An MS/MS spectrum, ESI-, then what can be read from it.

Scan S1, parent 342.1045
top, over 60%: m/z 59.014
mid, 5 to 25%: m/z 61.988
Small ions: 59.014 C2H3O2-. Candidate ion formulas, none certain: C11H20NO11-, score 0.84; C12H24NO6S2-, score 0.12. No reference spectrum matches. Energy setting: 27.5.

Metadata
Source given for the study: Cercis glabra
Mass spectrometer: Q Exactive
Dataset: Reference metabolome of Cercis glabra, several tissues, redundant spectra removed
